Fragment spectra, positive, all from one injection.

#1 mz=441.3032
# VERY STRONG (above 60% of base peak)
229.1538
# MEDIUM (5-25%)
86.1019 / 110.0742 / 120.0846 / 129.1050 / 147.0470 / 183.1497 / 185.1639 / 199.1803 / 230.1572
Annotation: Likely formula C22H40N4O5 ([M+H]+, ion C22H41N4O5+). Observed at 3.6 min.
Peaks:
  m/z 183.1497 C10H19N2O+
  m/z 185.1639 C10H21N2O+
  m/z 199.1803 C11H23N2O+
  m/z 229.1538 C11H21N2O3+

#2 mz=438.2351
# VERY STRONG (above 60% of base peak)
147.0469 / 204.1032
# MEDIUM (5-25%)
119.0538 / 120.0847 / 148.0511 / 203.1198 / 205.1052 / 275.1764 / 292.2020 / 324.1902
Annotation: [M+H]+ of C25H31N3O4; best candidate, uncertain: Dicoumaroyl Spermidine, O=C(C=Cc1ccc(O)cc1)NCCCCNCCCNC(=O)C=Cc1ccc(O)cc1. Observed at 3.7 min.
Structure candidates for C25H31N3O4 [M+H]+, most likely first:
  Dicoumaroyl Spermidine, O=C(C=Cc1ccc(O)cc1)NCCCCNCCCNC(=O)C=Cc1ccc(O)cc1: 57%
  O=C1CC(c2ccc(O)cc2)NCCCN(C(=O)C=Cc2ccc(O)cc2)CCCCN1: 14%
  not listed: 29%
Peaks:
  m/z 203.1198 C12H15N2O+
  m/z 204.1032 C12H14NO2+
  m/z 275.1764 C16H23N2O2+
  m/z 292.2020 C16H26N3O2+
  m/z 324.1902 C16H26N3O4+

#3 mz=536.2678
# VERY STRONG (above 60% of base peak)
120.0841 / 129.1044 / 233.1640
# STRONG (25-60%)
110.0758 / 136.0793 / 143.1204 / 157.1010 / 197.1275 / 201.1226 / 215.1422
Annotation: Unknown. Observed at 3.7 min.

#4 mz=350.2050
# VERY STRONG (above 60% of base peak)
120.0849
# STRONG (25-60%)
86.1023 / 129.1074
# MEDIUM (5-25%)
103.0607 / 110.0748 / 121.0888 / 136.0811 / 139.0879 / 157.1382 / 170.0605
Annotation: Ion formula probably C18H28N3O4+. Much of the strong signal is not assigned to this ion. Observed at 3.7 min.

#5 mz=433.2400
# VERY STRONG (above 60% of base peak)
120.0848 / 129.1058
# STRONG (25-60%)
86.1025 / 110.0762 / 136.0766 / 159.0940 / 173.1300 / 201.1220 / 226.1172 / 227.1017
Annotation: By mass alone: 136.0766 C8H10NO+. Observed at 3.7 min.

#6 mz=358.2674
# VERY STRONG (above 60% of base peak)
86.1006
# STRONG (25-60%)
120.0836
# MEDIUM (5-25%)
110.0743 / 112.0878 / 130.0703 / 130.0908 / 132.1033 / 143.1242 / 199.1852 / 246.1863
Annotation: Ion formula probably C18H36N3O4+. Much of the strong signal is not assigned to this ion. Observed at 3.7 min.

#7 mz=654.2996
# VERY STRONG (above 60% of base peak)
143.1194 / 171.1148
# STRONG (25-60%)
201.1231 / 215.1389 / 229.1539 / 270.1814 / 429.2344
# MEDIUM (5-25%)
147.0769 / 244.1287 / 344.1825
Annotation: By mass alone: 143.1194 C7H15N2O+. Observed at 3.7 min.

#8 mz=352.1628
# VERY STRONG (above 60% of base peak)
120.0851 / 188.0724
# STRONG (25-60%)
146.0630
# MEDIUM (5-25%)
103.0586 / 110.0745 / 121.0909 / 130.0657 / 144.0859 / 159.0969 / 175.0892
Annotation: Composition C20H22N3O3+; not identified further. This scan alone may not settle the call. Much of the strong signal is not assigned to this ion. Observed at 3.7 min.

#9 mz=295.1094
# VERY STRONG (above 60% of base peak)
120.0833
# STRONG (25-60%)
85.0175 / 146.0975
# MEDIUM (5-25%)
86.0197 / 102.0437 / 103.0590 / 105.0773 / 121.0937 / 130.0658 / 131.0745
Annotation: By mass alone: 146.0975 C10H12N+, 130.0658 C9H8N+. Observed at 3.7 min.

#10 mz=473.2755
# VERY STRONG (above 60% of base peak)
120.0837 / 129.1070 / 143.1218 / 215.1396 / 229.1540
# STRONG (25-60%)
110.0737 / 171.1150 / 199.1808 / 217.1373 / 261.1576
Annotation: Ion formula probably C22H41N4O5S+. This spectrum alone may not be enough to confirm it. Observed at 3.7 min.
Peaks:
  m/z 120.0837 C5H14NS+
  m/z 199.1808 C11H23N2O+
  m/z 215.1396 C10H19N2O3+
  m/z 217.1373 C10H21N2OS+
  m/z 229.1540 C11H21N2O3+

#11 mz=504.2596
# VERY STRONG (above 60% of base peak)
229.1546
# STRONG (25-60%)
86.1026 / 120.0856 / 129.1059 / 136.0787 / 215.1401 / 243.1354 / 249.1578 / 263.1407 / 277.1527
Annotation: Ion formula probably C24H42NO8S+. This spectrum alone may not be enough to confirm it. Much of the strong signal is not assigned to this ion. Observed at 3.8 min.

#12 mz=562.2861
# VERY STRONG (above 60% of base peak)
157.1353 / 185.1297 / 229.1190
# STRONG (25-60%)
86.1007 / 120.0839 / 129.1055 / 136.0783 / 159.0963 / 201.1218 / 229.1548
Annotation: Unknown. Observed at 3.8 min.

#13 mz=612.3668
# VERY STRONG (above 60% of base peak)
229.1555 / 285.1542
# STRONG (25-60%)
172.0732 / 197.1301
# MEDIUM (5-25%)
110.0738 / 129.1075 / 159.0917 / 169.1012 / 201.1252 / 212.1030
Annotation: Likely formula C28H49N7O8 ([M+H]+, ion C28H50N7O8+). Observed at 3.9 min.
Peaks:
  m/z 159.0917 C10H11N2+
  m/z 169.1012 C13H13+
  m/z 197.1301 C10H17N2O2+
  m/z 201.1252 C9H17N2O3+
  m/z 212.1030 C9H14N3O3+
  m/z 229.1555 C11H21N2O3+

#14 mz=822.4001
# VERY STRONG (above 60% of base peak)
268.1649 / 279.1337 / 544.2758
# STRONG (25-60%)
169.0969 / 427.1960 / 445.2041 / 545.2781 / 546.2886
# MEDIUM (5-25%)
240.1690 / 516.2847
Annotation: Likely formula C41H55N7O11 ([M+H]+, ion C41H56N7O11+). Observed at 3.9 min.
Peaks:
  m/z 169.0969 C8H13N2O2+
  m/z 268.1649 C13H22N3O3+

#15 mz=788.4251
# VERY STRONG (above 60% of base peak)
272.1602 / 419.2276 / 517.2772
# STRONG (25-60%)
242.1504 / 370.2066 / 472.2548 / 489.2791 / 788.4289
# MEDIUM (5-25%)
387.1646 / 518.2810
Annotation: Ion formula probably C37H58N9O10+. Observed at 3.9 min.
Peaks:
  m/z 242.1504 C11H20N3O3+
  m/z 788.4289 C37H58N9O10+ precursor

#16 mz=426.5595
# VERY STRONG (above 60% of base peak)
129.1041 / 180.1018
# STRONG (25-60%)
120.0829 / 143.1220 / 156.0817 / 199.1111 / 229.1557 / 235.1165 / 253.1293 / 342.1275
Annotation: By mass alone: 156.0817 C11H10N+. Observed at 3.9 min.

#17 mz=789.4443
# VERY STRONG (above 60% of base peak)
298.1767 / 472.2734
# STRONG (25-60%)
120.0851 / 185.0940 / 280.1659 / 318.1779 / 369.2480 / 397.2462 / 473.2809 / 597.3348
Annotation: Likely formula C38H60N8O10 ([M+H]+, ion C38H61N8O10+). Likely class: Polypeptides. This scan alone may not settle the call. Observed at 4.0 min.
Peaks:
  m/z 280.1659 C14H22N3O3+
  m/z 318.1779 C12H24N5O5+

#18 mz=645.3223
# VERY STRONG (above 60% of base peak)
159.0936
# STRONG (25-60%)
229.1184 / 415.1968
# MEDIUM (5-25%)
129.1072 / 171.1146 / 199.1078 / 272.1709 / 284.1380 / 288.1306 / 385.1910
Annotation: No confident match or formula. Observed at 4.0 min.

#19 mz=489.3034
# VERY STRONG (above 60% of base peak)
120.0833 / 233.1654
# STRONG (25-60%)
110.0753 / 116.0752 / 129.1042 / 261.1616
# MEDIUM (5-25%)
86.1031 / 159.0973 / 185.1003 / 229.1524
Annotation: Composition C26H41N4O5+; not identified further. This scan alone may not settle the call. Much of the strong signal is not assigned to this ion. Observed at 4.1 min.

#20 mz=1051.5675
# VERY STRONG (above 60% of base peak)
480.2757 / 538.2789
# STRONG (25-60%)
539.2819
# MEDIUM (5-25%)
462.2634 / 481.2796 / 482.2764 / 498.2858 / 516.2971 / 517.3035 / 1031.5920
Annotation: Ion formula probably C54H89N2O14P2+. This spectrum alone may not be enough to confirm it. Observed at 4.2 min.

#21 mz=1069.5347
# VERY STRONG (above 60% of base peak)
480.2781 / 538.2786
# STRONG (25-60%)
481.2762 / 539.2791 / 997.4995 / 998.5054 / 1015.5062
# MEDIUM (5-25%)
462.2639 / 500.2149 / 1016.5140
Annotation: Ion formula probably C52H90KN2O14S2+. Another ion of the same compound would help confirm this. Observed at 4.2 min.
Peaks:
  m/z 997.4995 C52H82KN2O10S2+ (loss of H8O4)
  m/z 998.5054 C49H85KNO13S2+ (loss of C3H5NO)
  m/z 1015.5062 C48H84KN2O14S2+ (loss of C4H6)
  m/z 1016.5140 C49H87KNO14S2+ (loss of C3H3N)

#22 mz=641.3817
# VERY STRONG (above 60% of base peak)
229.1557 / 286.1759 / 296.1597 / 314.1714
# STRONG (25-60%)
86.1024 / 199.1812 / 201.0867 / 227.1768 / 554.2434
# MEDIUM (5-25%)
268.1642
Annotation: Ion formula probably C30H53N6O9+. Observed at 4.3 min.
Peaks:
  m/z 199.1812 C11H23N2O+
  m/z 201.0867 C8H13N2O4+
  m/z 227.1768 C12H23N2O2+
  m/z 229.1557 C11H21N2O3+
  m/z 286.1759 C13H24N3O4+
  m/z 296.1597 C14H22N3O4+
  m/z 314.1714 C14H24N3O5+

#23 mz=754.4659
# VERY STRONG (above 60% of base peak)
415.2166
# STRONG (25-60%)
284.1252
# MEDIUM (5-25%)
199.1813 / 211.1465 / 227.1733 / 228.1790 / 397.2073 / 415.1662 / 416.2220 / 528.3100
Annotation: Ion formula probably C36H64N7O10+. Observed at 4.3 min.
Peaks:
  m/z 199.1813 C11H23N2O+

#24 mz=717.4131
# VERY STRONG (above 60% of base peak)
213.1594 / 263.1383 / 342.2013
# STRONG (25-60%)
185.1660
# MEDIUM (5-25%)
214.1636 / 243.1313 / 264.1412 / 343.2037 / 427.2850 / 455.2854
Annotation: Likely formula C36H56N6O9 ([M+H]+, ion C36H57N6O9+). Observed at 4.3 min.
Peaks:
  m/z 185.1660 C10H21N2O+
  m/z 213.1594 C11H21N2O2+
  m/z 243.1313 C6H19N4O6+
  m/z 263.1383 C14H19N2O3+

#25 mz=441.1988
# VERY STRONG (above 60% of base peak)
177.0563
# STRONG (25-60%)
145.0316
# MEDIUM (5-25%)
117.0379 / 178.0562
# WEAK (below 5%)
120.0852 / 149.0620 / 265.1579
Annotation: [M+H]+ of C24H28N2O6, probably Diferuloyl putrescine, COc1cc(C=CC(=O)NCCCCNC(=O)C=Cc2ccc(O)c(OC)c2)ccc1O. Observed at 4.3 min.
Structure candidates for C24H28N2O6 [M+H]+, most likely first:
  Diferuloyl putrescine, COc1cc(C=CC(=O)NCCCCNC(=O)C=Cc2ccc(O)c(OC)c2)ccc1O: 84%
  not listed: 16%
Peaks:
  m/z 177.0563 C10H9O3+ feruloyl acylium

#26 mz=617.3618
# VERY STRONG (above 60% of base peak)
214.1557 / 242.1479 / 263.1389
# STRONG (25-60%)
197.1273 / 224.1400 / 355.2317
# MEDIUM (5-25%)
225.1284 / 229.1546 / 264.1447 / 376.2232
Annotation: Likely formula C31H48N6O7 ([M+H]+, ion C31H49N6O7+). Observed at 4.3 min.
Peaks:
  m/z 214.1557 C10H20N3O2+
  m/z 224.1400 C11H18N3O2+
  m/z 225.1284 C16H17O+
  m/z 229.1546 C11H21N2O3+
  m/z 242.1479 C6H20N5O5+
  m/z 263.1389 C14H19N2O3+
  m/z 376.2232 C20H30N3O4+

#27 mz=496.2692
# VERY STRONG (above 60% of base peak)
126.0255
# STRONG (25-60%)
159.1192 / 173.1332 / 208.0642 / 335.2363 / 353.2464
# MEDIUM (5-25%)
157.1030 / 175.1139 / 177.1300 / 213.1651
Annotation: Likely formula C26H41NO6S ([M+H]+, ion C26H42NO6S+). Observed at 4.4 min.
Peaks:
  m/z 159.1192 C9H19S+
  m/z 173.1332 C13H17+
  m/z 177.1300 C9H21OS+
  m/z 208.0642 C7H14NO4S+
  m/z 213.1651 C16H21+
  m/z 335.2363 C24H31O+
  m/z 353.2464 C24H33O2+

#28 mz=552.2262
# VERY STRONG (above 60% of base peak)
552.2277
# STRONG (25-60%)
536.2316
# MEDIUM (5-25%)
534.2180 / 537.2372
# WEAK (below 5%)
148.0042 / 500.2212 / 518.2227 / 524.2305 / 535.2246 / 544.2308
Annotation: Mass differences fit H2O to 534.2180. Observed at 4.4 min.

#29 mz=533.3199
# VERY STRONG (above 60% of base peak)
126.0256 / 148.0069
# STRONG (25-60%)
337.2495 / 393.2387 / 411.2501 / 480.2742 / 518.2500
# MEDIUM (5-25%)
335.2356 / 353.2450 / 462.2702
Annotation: Tentatively Taurocholic acid, CC(CCC(=O)NCCS(=O)(=O)O)C1CCC2C3C(O)CC4CC(O)CCC4(C)C3CC(O)C12C or a related isomer (C26H45NO7S, [M+NH4]+). Observed at 4.4 min.
Structure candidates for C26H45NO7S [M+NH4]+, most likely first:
  taurohyocholic acid, CC(CCC(=O)NCCS(=O)(=O)O)C1CCC2C3C(O)C(O)C4CC(O)CCC4(C)C3CCC12C: 14%
  CC(CCC(=O)NCCS(=O)(=O)O)C1CCC2C3(O)CCC4CC(O)CCC4(C)C3CC(O)C12C: 8%
  CC(CCC(=O)NCCS(=O)(=O)O)C1CCC2C3C(O)CC4CC(O)CCC4(C)C3(O)CCC12C: 4%
  CC(CCC(=O)NCCS(=O)(=O)O)C1CCC2(O)C3C(O)CC4CC(O)CCC4(C)C3CCC12C: 4%
  Taurocholic acid, CC(CCC(=O)NCCS(=O)(=O)O)C1CCC2C3C(O)CC4CC(O)CCC4(C)C3CC(O)C12C: 3%
  not listed: 67%
Peaks:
  m/z 148.0069 C4H6NO3S+
  m/z 337.2495 C19H33N2O3+
  m/z 462.2702 C26H40NO4S+ (loss of H9NO3)

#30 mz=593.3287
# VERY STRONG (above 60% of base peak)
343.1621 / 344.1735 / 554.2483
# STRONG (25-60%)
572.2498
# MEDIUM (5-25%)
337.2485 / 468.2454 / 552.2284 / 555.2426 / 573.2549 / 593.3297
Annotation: Likely formula C33H44N4O6 ([M+H]+, ion C33H45N4O6+). Observed at 4.5 min.

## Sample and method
Organism: Mus musculus
MS platform: maXis 4G
Run details: extract: methanol-water (7:3); treatment: PLT bile acid gavage; material: duodenum
Dataset: Bile acids gavage experiment
